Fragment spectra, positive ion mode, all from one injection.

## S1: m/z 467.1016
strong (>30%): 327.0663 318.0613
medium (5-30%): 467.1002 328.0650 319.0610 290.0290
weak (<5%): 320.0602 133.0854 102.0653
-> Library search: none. Tentative formulas, best first: C18H19N4O11+ (91% of fragment height). Elutes at 495 s.

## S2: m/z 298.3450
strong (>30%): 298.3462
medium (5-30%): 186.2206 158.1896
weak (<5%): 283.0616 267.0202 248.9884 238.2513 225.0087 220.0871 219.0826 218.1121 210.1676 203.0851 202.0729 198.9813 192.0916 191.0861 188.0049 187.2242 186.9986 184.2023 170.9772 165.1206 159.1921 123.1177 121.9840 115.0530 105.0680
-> Ion formula probably C20H44N+. Class: Organonitrogen compounds. Estimated probability 0.88. Elutes at 647 s.
Fragment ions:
- 298.3462: C20H44N+ precursor
- 186.2206: C12H28N+
- 184.2023: C12H26N+
- 158.1896: C10H24N+

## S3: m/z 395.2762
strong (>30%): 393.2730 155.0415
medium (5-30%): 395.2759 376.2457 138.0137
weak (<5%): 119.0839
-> [M+Na]+ of C20H38N2O4; a weak lead is 4-amino-2-(hexadecanoylamino)-4-oxobutanoic acid, CCCCCCCCCCCCCCCC(=O)NC(CC(N)=O)C(=O)O or something close to it. The selected precursor is its M+2 isotope peak. Estimated probability 0.56. Elutes at 659 s.

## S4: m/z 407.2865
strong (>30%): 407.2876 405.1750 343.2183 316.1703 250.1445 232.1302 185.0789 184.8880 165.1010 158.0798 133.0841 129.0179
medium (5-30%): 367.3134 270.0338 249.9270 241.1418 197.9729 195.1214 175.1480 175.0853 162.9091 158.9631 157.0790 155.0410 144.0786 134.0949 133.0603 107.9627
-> Ion C21H40N2NaO4+, likely [M+Na]+ of C21H40N2O4; structure open. Class: Carboxylic acids and derivatives. This ion alone may not settle the call. Estimated probability 0.90. Elutes at 691 s.
Fragment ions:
- 407.2876: C21H40N2NaO4+ precursor
- 241.1418: C13H21O4+
- 232.1302: C12H19NNaO2+
- 185.0789: C9H13O4+
- 175.1480: C13H19+
- 175.0853: C10H11N2O+
- 165.1010: C9H13N2O+
- 158.0798: C7H12NO3+
- 155.0410: C4H8N2NaO3+
- 134.0949: C9H12N+
- 129.0179: C5H5O4+

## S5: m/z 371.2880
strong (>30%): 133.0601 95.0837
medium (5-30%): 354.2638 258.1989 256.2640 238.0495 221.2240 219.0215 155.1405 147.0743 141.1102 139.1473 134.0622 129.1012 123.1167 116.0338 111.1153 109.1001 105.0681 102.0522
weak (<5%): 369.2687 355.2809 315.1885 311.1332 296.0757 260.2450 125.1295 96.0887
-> [M+H]+ of C20H38N2O4; a weak lead is 4-amino-2-(hexadecanoylamino)-4-oxobutanoic acid, CCCCCCCCCCCCCCCC(=O)NC(CC(N)=O)C(=O)O or something close to it. Estimated probability 0.55. Elutes at 654 s.
Fragment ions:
- 354.2638: C20H36NO4+
- 256.2640: C16H34NO+
- 221.2240: C16H29+
- 155.1405: C10H19O+
- 147.0743: C5H11N2O3+
- 139.1473: C10H19+
- 133.0601: C4H9N2O3+
- 129.1012: C6H13N2O+
- 125.1295: C9H17+
- 123.1167: C9H15+
- 116.0338: C4H6NO3+
- 111.1153: C8H15+
- 109.1001: C8H13+
- 105.0681: C8H9+
- 102.0522: C4H8NO2+
- 95.0837: C7H11+
Structure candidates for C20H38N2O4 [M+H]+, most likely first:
- 4-amino-2-(hexadecanoylamino)-4-oxobutanoic acid, CCCCCCCCCCCCCCCC(=O)NC(CC(N)=O)C(=O)O: 0.55
- other: 0.45

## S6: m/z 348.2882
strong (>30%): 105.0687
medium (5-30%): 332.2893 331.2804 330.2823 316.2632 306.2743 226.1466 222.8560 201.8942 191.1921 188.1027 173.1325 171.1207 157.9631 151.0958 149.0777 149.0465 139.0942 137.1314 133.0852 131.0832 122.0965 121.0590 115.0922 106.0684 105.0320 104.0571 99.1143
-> Ion formula probably C22H38NO2+. Estimated probability 0.57. Elutes at 695 s.
Fragment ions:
- 316.2632: C21H34NO+
- 306.2743: C20H36NO+
- 173.1325: C13H17+
- 137.1314: C10H17+
- 131.0832: C10H11+
- 122.0965: C8H12N+
- 105.0687: C8H9+
- 105.0320: C7H5O+
- 99.1143: C7H15+

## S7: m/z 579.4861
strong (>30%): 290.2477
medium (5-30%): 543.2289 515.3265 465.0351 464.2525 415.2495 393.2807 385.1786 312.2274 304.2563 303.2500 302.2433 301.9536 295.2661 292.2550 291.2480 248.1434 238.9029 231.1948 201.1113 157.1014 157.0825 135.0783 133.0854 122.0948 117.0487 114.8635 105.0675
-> Ion formula probably C38H63N2O2+. This ion alone may not settle the call. Estimated probability 0.75. Elutes at 663 s.
Fragment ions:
- 312.2274: C21H30NO+
- 302.2433: C20H32NO+
- 290.2477: C19H32NO+
- 248.1434: C18H18N+
- 157.1014: C12H13+
- 135.0783: C9H11O+
- 122.0948: C8H12N+
- 105.0675: C8H9+

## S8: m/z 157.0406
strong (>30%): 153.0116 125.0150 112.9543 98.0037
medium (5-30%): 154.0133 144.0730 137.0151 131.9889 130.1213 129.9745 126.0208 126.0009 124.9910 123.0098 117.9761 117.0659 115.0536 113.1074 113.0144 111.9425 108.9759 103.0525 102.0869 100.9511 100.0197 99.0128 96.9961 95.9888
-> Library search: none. Formula: undetermined. Mass differences fit CH4O to 125.0150. Elutes at 491 s.

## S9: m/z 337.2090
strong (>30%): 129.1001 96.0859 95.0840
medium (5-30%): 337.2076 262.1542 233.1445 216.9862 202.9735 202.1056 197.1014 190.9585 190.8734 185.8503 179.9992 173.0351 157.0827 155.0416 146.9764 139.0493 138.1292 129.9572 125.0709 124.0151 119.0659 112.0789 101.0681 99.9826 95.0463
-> [M+Na]+ of C16H30N2O4; a weak lead is Asn-C12:0, CCCCCCCCCCCC(=O)NC(CC(N)=O)C(=O)O or something close to it. This ion alone may not settle the call. Estimated probability 0.61. Elutes at 516 s.
Fragment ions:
- 337.2076: C16H30N2NaO4+ precursor
- 202.1056: C9H16NO4+
- 155.0416: C4H8N2NaO3+
- 129.1001: C6H13N2O+
- 125.0709: C6H9N2O+
- 95.0463: C4H8NaO+

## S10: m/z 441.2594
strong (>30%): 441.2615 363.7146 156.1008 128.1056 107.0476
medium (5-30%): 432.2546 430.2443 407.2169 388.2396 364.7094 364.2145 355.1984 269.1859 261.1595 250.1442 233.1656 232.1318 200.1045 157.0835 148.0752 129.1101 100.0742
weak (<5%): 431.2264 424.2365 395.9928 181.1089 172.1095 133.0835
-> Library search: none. Tentative formulas, best first: C22H37N2O7+ (75% of fragment height). Elutes at 478 s.

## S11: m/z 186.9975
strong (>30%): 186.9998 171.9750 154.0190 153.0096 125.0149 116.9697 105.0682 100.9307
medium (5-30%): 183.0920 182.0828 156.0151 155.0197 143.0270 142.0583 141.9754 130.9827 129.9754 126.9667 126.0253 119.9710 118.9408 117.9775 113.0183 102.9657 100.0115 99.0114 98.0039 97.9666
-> Ion C6H7N2OS2+, likely [M+H]+ of C6H6N2OS2; structure open. Estimated probability 0.77. Elutes at 544 s.
Fragment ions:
- 186.9998: C6H7N2OS2+ precursor
- 153.0096: C6H5N2OS+
- 143.0270: C5H7N2OS+
- 141.9754: C5H4NS2+
- 129.9754: C4H4NS2+
- 126.9667: C5H3S2+
- 125.0149: C5H5N2S+
- 117.9775: C3H4NS2+
- 102.9657: C3H3S2+
- 98.0039: C4H4NS+

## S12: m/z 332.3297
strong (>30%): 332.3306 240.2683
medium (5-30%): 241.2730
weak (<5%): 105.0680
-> Likely Benzyl-dimethyl-tetradecylammonium, CCCCCCCCCCCCCC[N+](C)(C)Cc1ccccc1 or a close isomer (C23H42N, [M]+). Class: Benzene and substituted derivatives. Estimated probability 0.89. Elutes at 673 s.
Fragment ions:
- 332.3306: C23H42N+ precursor
- 240.2683: C16H34N+
- 105.0680: C8H9+
Structure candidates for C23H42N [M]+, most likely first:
- Benzyl-dimethyl-tetradecylammonium, CCCCCCCCCCCCCC[N+](C)(C)Cc1ccccc1: 0.89
- other: 0.11

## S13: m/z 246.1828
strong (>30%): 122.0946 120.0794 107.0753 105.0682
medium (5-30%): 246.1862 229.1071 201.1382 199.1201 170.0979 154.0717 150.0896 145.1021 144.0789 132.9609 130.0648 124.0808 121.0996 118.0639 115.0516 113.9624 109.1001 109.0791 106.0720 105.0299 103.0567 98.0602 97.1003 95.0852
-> Ion formula probably C16H24NO+. A better scan would help confirm this. Estimated probability 0.84. Elutes at 468 s.
Fragment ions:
- 150.0896: C9H12NO+
- 144.0789: C10H10N+
- 130.0648: C9H8N+
- 122.0946: C8H12N+
- 121.0996: C9H13+
- 120.0794: C8H10N+
- 118.0639: C8H8N+
- 115.0516: C9H7+
- 109.1001: C8H13+
- 105.0682: C8H9+
- 98.0602: C5H8NO+
- 97.1003: C7H13+
- 95.0852: C7H11+

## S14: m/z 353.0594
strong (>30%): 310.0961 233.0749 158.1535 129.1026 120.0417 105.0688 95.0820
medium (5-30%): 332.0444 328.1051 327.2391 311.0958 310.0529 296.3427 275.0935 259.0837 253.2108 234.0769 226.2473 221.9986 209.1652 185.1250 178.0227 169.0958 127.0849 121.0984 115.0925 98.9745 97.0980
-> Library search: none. Formula: undetermined. Mass differences fit HNCO to 310.0529. Small ions: 129.1026 C6H13N2O+. Elutes at 519 s.

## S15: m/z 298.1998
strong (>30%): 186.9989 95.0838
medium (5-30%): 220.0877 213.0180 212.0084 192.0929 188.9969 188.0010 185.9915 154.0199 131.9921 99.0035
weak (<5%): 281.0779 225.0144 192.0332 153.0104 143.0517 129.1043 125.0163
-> Ion formula probably C16H28NO4+. Some main peaks are unassigned, so the spectrum may be mixed. Elutes at 515 s.

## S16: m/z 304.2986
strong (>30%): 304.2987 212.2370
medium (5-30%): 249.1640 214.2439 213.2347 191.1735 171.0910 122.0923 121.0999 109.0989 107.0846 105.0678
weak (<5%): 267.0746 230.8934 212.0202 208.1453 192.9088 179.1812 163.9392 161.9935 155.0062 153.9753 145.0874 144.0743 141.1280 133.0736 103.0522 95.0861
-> Ion formula probably C21H38N+. Class: Benzene and substituted derivatives. Estimated probability 0.88. Elutes at 608 s.
Fragment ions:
- 304.2987: C21H38N+ precursor
- 212.2370: C14H30N+
- 121.0999: C9H13+
- 109.0989: C8H13+
- 107.0846: C8H11+
- 105.0678: C8H9+
- 103.0522: C8H7+
- 95.0861: C7H11+

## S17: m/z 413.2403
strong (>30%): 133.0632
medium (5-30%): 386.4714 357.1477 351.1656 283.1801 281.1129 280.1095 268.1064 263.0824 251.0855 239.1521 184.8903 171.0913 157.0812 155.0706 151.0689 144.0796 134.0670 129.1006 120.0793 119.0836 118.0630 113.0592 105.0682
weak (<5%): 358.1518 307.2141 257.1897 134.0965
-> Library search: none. Tentative formulas, best first: C24H33N2O4+ (75% of fragment height). Elutes at 582 s.

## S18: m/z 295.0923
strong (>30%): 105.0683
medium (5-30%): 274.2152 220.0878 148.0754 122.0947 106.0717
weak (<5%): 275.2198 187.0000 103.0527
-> Ion formula probably C14H19N2OS2+. This ion alone may not settle the call. Estimated probability 0.59. Elutes at 546 s.
Fragment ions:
- 148.0754: C9H10NO+
- 122.0947: C8H12N+
- 105.0683: C8H9+

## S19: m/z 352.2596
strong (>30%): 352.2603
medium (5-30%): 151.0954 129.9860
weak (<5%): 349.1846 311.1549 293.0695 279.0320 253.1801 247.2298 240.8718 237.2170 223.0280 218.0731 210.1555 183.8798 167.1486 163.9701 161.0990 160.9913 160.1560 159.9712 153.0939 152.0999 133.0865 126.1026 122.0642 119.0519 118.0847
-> The ion is C22H35NNaO+. This ion alone may not settle the call. Elutes at 720 s.

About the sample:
Sample origin: Xenorhabdus
Mass spectrometer: impact
Preparation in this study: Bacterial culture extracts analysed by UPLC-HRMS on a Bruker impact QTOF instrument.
Study: Xenorhabdus Photorhabdus GoetheUni
Repository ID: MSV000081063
